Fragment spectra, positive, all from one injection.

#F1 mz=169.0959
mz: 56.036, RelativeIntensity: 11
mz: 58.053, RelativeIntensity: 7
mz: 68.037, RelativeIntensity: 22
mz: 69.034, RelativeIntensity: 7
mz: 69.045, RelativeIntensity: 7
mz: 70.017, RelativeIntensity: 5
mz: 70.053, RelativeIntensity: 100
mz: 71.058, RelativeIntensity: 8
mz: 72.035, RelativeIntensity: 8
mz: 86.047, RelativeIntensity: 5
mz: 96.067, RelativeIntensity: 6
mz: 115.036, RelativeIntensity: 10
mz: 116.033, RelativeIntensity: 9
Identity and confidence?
Best ion formula, uncertain: C8H13N2O2+. This scan alone may not settle the call. (p = 0.83). RT 0.6 min.

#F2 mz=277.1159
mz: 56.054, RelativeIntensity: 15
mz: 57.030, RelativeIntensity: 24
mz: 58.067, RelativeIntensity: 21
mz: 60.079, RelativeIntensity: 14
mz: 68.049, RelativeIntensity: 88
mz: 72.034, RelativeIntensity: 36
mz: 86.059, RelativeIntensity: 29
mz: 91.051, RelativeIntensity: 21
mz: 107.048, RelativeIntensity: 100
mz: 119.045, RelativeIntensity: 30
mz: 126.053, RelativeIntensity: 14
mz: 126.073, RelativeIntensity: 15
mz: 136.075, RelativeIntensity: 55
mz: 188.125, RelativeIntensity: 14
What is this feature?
Fragment formulas: 136.075 C8H10NO+, 119.045 C3H7N2O3+, 107.048 C7H7O+, 91.051 C2H7N2O2+, 86.059 C4H8NO+, 68.049 C4H6N+. Best ion formula, uncertain: C14H17N2O4+. Class: Carboxylic acids and derivatives. (p = 0.64). RT 0.8 min.
Candidates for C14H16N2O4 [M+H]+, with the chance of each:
0.31 cyclo(3-Hydroxy-Pro-Tyr), O=C1NC(Cc2ccc(O)cc2)C(=O)N2CC(O)CC12
0.69 something else

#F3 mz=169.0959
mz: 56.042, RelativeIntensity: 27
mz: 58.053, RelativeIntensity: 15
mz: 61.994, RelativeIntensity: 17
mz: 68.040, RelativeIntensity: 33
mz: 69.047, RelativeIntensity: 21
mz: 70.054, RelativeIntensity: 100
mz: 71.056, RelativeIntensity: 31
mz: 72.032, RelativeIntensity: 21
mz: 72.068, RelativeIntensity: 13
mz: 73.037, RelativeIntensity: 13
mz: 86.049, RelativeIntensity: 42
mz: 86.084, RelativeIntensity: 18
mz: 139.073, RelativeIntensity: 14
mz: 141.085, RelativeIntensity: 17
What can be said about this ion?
Best ion formula, uncertain: C8H13N2O2+. This scan alone may not settle the call. RT 0.7 min.

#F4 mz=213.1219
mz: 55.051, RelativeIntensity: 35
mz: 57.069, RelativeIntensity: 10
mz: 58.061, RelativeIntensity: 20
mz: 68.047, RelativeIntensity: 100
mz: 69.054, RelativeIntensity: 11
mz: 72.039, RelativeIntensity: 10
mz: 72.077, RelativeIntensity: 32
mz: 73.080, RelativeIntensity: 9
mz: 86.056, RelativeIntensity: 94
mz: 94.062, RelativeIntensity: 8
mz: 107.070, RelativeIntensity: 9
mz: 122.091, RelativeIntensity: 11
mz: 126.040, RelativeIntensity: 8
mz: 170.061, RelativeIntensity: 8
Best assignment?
Ion formula C10H17N2O3+; adduct and structure open. This scan alone may not settle the call. Much of the strong signal is not assigned to this ion. RT 0.7 min.

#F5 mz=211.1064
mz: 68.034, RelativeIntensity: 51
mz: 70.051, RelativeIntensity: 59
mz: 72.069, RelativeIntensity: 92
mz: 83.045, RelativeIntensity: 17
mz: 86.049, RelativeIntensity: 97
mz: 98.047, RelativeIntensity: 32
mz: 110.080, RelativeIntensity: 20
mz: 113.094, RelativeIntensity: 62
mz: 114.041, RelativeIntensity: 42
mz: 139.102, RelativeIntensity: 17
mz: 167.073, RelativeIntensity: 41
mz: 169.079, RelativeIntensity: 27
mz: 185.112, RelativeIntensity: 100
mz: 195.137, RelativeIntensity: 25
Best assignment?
Best ion formula, uncertain: C10H15N2O3+. This scan alone may not settle the call. RT 0.5 min.

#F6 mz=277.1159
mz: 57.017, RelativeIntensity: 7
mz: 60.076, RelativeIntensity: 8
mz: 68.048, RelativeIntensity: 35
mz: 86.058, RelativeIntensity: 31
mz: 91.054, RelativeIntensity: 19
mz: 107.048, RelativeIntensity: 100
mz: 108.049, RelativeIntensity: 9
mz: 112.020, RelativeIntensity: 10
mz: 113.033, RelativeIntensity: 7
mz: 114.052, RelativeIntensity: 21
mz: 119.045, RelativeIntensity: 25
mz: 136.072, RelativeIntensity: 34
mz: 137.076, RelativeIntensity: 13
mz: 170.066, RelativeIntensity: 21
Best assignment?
Main product ions: 107.048 C7H7O+, 68.048 C4H6N+. Likely cyclo(3-Hydroxy-Pro-Tyr), O=C1NC(Cc2ccc(O)cc2)C(=O)N2CC(O)CC12 or a close isomer (C14H16N2O4, [M+H]+). Class: Carboxylic acids and derivatives. (p = 0.71). RT 0.8 min.
Candidates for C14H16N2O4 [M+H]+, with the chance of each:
0.71 cyclo(3-Hydroxy-Pro-Tyr), O=C1NC(Cc2ccc(O)cc2)C(=O)N2CC(O)CC12
0.29 something else

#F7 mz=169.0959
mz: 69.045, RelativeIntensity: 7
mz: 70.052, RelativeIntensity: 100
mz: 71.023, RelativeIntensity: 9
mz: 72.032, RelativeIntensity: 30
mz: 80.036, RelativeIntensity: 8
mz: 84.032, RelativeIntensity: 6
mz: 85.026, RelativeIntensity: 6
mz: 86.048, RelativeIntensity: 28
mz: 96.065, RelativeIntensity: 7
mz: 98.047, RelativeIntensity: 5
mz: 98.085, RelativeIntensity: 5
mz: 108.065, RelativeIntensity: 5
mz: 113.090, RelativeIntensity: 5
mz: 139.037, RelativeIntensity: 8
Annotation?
Fragment formulas: 71.023 C2H3N2O+, 69.045 C3H5N2+. Best ion formula, uncertain: C8H13N2O2+. (p = 0.61). RT 0.6 min.
Candidates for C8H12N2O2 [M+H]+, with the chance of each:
0.14 1-(5-methoxy-1-methylpyrazol-3-yl)cyclopropan-1-ol, COc1cc(C2(O)CC2)nn1C
0.07 6-butyl-1,2-dihydropyridazine-3,4-dione, CCCCc1cc(=O)c(=O)[nH][nH]1
0.05 6-(2-methylpropyl)-1,2-dihydropyridazine-3,4-dione, CC(C)Cc1cc(=O)c(=O)[nH][nH]1
0.74 something else

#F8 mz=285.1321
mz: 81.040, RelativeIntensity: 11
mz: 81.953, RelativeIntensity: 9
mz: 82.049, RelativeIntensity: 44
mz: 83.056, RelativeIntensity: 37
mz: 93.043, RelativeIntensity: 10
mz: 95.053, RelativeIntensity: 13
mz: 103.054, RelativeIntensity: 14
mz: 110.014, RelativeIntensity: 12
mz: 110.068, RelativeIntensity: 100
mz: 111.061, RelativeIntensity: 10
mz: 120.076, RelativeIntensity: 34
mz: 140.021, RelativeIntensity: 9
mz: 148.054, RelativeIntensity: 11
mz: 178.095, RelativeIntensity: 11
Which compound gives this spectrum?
Fragment formulas: 120.076 C3H10N3O2+, 103.054 C8H7+. Best ion formula, uncertain: C15H17N4O2+. Much of the strong signal is not assigned to this ion. RT 0.7 min.

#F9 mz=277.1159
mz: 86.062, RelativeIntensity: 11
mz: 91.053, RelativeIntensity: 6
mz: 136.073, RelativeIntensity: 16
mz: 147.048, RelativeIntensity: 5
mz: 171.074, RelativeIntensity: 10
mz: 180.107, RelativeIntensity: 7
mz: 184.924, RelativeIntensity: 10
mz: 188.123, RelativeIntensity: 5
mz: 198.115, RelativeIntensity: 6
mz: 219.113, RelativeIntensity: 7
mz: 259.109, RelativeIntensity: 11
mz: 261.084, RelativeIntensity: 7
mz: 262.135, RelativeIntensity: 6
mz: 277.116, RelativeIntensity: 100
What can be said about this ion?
Best ion formula, uncertain: C14H17N2O4+. This scan alone may not settle the call. RT 0.8 min.

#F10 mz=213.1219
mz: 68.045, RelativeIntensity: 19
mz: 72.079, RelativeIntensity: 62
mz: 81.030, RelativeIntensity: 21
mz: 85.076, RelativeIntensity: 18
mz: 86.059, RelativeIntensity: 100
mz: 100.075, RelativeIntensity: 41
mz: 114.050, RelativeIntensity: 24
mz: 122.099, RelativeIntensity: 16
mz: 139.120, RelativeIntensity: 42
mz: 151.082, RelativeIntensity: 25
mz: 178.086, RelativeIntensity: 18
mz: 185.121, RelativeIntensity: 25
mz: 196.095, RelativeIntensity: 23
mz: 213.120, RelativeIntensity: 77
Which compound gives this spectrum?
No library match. No confident formula. Mass differences fit NH3 to 196.095, H2O + NH3 to 178.086. Fragments with one fitting formula: 86.059 C4H8NO+, 85.076 C4H9N2+. RT 0.8 min.

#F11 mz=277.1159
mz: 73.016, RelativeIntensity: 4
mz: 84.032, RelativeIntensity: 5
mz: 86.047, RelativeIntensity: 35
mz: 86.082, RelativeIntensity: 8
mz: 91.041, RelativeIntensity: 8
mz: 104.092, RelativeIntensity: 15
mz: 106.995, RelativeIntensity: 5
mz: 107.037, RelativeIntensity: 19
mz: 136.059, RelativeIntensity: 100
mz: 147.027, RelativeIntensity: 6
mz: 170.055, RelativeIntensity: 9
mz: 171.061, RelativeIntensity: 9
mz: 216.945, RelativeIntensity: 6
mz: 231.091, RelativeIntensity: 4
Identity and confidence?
C14H17N2O4+; most likely C14H16N2O4 as [M+H]+. No structure assigned. This scan alone may not settle the call. (p = 0.75). RT 0.6 min.
Candidates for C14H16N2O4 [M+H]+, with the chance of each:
0.22 cyclo(3-Hydroxy-Pro-Tyr), O=C1NC(Cc2ccc(O)cc2)C(=O)N2CC(O)CC12
0.78 something else

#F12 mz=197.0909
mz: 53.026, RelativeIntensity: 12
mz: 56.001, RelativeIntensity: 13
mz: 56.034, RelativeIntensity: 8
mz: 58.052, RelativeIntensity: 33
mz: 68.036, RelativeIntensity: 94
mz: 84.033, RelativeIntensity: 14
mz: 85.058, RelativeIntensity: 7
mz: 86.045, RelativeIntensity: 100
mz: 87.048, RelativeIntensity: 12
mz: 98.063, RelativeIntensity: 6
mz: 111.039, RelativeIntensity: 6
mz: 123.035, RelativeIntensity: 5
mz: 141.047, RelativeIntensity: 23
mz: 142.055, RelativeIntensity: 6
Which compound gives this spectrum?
Ion formula C9H13N2O3+; adduct and structure open. This scan alone may not settle the call. (p = 0.97). RT 0.8 min.
Candidates, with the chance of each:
0.10 CC=C1NC(=O)C2CC(O)CN2C1=O as [M+H]+ (in silico)
0.05 O=C1NC(CCO)C(=O)N2CC(O)CC12 as [M+H-H2O]+
0.85 something else

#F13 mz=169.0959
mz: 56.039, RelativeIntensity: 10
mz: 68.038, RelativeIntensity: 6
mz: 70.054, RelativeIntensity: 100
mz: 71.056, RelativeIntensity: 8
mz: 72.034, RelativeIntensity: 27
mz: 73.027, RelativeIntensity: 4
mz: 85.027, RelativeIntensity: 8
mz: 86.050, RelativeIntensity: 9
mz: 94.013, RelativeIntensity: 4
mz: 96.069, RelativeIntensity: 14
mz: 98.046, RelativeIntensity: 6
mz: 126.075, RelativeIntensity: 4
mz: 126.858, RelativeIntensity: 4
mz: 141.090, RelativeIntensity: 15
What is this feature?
Best ion formula, uncertain: C8H13N2O2+. This scan alone may not settle the call. Much of the strong signal is not assigned to this ion. RT 0.6 min.

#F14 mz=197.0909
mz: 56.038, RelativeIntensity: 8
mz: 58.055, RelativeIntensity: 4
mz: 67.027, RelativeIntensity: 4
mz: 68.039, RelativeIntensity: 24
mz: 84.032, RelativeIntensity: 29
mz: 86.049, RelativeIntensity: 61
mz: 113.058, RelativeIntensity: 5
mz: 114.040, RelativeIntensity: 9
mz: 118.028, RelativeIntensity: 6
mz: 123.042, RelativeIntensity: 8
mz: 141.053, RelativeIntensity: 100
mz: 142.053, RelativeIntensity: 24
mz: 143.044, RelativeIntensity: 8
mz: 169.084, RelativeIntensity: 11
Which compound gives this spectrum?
C9H13N2O3+; most likely C9H12N2O3 as [M+H]+. No structure assigned. This scan alone may not settle the call. (p = 0.79). RT 0.6 min.

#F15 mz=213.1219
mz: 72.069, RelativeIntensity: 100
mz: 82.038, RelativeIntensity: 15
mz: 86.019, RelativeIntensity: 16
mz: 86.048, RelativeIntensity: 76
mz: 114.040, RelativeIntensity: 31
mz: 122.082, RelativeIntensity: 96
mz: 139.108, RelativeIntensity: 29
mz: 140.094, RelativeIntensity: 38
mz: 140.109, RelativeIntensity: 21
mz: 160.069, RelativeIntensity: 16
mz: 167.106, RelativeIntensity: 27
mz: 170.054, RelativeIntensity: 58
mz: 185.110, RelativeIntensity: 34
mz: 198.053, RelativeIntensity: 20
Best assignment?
C10H17N2O3+; most likely C10H16N2O3 as [M+H]+. No structure assigned. Class: Carboxylic acids and derivatives. This scan alone may not settle the call. (p = 0.93). RT 0.6 min.
Candidates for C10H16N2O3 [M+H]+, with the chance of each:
0.43 CC(C)C1NC(=O)C2CC(O)CN2C1=O
0.06 CC(C)C1NC(=O)C2C(O)CCN2C1=O
0.51 something else

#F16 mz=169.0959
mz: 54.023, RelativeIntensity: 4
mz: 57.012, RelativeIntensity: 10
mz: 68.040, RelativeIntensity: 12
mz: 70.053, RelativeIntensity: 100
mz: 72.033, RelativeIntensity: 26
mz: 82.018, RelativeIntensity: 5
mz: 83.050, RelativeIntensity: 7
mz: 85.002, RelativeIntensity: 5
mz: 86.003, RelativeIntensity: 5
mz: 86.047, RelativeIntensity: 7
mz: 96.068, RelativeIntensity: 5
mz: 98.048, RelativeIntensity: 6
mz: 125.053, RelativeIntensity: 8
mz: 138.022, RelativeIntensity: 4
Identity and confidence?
Best ion formula, uncertain: C8H13N2O2+. This scan alone may not settle the call. (p = 0.83). RT 0.6 min.

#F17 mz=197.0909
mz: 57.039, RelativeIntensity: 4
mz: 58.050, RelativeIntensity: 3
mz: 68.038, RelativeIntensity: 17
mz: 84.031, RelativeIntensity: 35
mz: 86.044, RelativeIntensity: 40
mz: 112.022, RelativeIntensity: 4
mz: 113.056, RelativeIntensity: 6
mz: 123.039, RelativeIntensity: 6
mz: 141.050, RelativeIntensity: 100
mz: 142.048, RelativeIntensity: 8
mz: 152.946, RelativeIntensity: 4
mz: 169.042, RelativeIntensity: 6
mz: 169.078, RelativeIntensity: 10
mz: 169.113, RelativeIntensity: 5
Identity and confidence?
Ion formula C9H13N2O3+; adduct and structure open. This scan alone may not settle the call. RT 0.8 min.

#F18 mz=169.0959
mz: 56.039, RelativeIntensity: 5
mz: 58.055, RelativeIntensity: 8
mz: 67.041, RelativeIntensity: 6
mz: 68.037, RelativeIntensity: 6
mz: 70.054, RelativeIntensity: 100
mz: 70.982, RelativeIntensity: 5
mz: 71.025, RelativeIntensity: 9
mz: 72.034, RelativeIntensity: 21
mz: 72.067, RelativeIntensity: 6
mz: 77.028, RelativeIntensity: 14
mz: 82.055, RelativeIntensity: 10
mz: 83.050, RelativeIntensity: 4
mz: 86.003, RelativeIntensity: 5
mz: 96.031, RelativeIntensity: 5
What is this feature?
Best ion formula, uncertain: C8H13N2O2+. This scan alone may not settle the call. Much of the strong signal is not assigned to this ion. RT 0.6 min.

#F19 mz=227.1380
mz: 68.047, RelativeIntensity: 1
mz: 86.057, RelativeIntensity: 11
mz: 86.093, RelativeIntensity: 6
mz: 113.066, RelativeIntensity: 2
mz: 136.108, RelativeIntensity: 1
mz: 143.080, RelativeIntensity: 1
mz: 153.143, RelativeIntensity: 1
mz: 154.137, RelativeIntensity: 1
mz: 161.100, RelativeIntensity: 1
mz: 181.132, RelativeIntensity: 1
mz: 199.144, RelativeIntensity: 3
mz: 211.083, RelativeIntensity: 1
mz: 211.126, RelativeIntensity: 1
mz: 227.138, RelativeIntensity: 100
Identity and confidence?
Ion formula C11H19N2O3+; adduct and structure open. This scan alone may not settle the call. RT 0.9 min.

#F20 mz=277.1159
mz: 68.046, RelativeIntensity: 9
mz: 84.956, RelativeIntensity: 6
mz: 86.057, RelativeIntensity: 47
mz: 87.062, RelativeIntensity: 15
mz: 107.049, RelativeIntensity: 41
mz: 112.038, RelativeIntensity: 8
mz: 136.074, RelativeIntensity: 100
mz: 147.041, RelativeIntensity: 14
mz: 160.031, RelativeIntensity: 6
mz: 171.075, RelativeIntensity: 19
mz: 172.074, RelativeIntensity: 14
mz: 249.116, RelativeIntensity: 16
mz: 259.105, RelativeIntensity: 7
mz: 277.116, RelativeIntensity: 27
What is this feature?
Main product ions: 172.074 C11H10NO+, 171.075 C7H11N2O3+, 147.041 C4H7N2O4+, 136.074 C8H10NO+, 112.038 C5H6NO2+, 107.049 C7H7O+. Tentatively cyclo(3-Hydroxy-Pro-Tyr), O=C1NC(Cc2ccc(O)cc2)C(=O)N2CC(O)CC12 or a related isomer (C14H16N2O4, [M+H]+). Class: Carboxylic acids and derivatives. (p = 0.65). RT 0.8 min.
Candidates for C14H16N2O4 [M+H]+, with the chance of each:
0.65 cyclo(3-Hydroxy-Pro-Tyr), O=C1NC(Cc2ccc(O)cc2)C(=O)N2CC(O)CC12
0.35 something else

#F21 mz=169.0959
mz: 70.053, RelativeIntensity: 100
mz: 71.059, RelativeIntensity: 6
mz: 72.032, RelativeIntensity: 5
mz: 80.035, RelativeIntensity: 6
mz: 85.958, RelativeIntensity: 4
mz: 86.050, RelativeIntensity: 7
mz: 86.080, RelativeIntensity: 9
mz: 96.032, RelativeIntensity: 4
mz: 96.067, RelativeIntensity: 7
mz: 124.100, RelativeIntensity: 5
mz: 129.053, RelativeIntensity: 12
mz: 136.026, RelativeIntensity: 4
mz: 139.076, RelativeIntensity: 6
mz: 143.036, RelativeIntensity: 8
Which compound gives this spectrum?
Best ion formula, uncertain: C8H13N2O2+. This scan alone may not settle the call. (p = 0.84). RT 0.6 min.

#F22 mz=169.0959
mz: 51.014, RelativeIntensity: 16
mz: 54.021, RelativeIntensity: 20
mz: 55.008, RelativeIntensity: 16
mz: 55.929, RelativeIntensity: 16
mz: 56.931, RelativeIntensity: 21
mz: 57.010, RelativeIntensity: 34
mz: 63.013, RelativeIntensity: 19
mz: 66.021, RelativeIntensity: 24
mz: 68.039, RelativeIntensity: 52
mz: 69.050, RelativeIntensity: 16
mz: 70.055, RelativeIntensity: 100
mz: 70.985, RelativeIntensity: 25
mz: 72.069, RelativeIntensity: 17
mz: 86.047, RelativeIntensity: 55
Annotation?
Best ion formula, uncertain: C8H13N2O2+. This scan alone may not settle the call. Much of the strong signal is not assigned to this ion. RT 0.7 min.

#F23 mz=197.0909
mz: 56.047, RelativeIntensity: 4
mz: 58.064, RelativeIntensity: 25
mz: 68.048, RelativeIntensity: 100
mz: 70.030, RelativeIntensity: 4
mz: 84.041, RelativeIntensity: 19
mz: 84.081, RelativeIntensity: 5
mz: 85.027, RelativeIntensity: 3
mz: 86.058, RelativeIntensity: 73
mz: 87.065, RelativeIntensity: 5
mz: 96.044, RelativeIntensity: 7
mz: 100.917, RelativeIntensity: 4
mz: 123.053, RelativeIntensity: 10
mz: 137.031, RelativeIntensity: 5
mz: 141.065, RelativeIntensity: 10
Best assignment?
Assigned ions: 141.065 C6H9N2O2+, 123.053 C6H7N2O+, 96.044 C5H6NO+, 86.058 C4H8NO+, 68.048 C4H6N+, 58.064 C3H8N+. C9H13N2O3+; most likely C9H12N2O3 as [M+H]+. No structure assigned. (p = 0.89). RT 0.8 min.
Candidates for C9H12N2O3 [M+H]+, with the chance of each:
0.04 C=CCN1C(=O)N2CCCC2(O)C1=O
0.03 C=CCN1C(=O)C2CC(O)CN2C1=O (in silico)
0.03 C=CC1NC(=O)C2CC(O)CN2C1=O (in silico)
0.03 O=C1C2CC(O)CN2C(=O)N1C1CC1 (in silico)
0.87 something else

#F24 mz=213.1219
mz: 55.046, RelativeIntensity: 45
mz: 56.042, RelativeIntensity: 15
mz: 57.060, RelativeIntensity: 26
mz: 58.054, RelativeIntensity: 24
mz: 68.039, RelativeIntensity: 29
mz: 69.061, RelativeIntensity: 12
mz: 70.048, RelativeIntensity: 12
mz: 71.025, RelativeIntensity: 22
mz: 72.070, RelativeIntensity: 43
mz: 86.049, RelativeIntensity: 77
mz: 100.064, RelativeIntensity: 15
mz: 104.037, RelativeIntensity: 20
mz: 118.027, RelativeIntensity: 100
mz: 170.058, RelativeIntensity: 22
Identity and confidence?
Best ion formula, uncertain: C10H17N2O3+. This scan alone may not settle the call. Much of the strong signal is not assigned to this ion. RT 0.6 min.

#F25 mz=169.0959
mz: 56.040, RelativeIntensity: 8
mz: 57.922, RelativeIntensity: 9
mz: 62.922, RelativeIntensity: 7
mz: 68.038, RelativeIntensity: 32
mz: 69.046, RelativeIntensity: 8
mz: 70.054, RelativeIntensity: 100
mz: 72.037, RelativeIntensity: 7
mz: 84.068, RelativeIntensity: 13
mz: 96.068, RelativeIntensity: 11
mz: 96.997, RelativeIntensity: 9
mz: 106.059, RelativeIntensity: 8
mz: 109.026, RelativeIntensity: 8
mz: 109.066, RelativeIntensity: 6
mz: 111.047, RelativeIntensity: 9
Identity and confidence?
Best ion formula, uncertain: C8H13N2O2+. This scan alone may not settle the call. Much of the strong signal is not assigned to this ion. RT 0.6 min.

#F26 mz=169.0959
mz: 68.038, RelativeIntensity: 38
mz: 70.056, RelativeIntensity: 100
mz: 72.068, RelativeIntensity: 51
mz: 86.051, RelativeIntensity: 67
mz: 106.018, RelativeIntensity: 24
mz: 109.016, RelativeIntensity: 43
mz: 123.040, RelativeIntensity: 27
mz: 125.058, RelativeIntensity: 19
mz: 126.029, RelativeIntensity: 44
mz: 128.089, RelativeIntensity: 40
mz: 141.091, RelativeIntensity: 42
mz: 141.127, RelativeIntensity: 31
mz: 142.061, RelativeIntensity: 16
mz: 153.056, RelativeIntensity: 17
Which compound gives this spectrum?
Best ion formula, uncertain: C8H13N2O2+. RT 0.7 min.

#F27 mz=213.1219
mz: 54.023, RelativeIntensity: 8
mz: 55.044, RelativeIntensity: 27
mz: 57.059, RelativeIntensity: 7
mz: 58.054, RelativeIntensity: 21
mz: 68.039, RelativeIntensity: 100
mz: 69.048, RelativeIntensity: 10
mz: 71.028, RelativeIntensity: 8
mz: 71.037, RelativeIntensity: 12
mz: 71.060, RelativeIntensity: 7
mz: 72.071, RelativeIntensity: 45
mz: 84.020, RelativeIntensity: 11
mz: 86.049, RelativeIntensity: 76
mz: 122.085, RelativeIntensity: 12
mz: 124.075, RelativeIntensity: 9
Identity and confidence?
Best ion formula, uncertain: C10H17N2O3+. This scan alone may not settle the call. Much of the strong signal is not assigned to this ion. RT 0.7 min.

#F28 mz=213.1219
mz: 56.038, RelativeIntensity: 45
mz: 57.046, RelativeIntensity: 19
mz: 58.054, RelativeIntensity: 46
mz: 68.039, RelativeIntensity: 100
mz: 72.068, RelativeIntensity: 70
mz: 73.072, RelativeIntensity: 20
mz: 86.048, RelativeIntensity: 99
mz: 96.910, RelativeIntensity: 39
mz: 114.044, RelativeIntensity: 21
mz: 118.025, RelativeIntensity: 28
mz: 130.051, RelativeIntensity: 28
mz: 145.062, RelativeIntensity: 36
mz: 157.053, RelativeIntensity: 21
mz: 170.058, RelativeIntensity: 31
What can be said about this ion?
Best ion formula, uncertain: C10H17N2O3+. This scan alone may not settle the call. Much of the strong signal is not assigned to this ion. RT 0.6 min.

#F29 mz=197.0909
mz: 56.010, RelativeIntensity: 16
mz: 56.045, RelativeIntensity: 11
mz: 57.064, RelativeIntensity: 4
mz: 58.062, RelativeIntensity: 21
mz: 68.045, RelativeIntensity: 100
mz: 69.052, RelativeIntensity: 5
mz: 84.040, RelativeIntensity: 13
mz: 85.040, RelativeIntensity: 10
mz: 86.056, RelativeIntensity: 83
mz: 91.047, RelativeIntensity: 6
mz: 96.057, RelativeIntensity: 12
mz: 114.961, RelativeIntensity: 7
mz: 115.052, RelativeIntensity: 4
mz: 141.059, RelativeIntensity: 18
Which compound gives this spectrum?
Ion formula C9H13N2O3+; adduct and structure open. This scan alone may not settle the call. Much of the strong signal is not assigned to this ion. RT 0.7 min.

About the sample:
Species: Antarctic bacteria
MS platform: Agilent QTOF
Run details: treatment: sodium nitroprusside (SNP)
Data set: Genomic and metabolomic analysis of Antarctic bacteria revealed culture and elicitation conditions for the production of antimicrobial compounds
Tags: Metabolome, Antarctic, Bacteria
MassIVE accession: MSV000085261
